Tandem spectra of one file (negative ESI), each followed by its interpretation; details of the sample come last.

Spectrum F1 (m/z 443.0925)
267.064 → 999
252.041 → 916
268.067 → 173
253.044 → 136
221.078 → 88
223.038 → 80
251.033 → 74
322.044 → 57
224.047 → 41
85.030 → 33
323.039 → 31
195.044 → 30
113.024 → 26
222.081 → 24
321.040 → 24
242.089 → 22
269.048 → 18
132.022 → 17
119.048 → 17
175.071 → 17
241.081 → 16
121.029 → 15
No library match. Candidate ion formulas, none certain: C17H19N2O12- (97% of fragment height). RT 280 s. CE 15.

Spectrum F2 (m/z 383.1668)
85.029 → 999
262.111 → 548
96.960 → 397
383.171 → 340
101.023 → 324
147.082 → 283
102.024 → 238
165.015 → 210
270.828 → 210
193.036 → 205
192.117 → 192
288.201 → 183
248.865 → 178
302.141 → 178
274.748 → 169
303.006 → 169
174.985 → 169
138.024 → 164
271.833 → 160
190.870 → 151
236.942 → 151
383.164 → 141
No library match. No formula scored well. RT 280 s. CE 15.

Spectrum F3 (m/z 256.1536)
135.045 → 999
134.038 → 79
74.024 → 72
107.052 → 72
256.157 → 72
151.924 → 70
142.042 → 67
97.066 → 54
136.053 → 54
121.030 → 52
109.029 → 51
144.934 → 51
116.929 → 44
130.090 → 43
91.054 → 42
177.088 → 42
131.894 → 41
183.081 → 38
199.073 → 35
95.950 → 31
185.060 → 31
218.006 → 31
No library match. Candidate ion formulas, none certain: C13H22NO4- (56% of fragment height). The first would be C13H23NO4 as [M-H]-. Under C13H22NO4-: fragment formulas: 135.045 C8H7O2-, 121.030 C7H5O2-, 109.029 C6H5O2-, 97.066 C6H9O-, 91.054 C7H7-, 74.024 C2H4NO2-. RT 289 s. CE 15.

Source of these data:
Acquired on: Waters SYNAPT G2-S
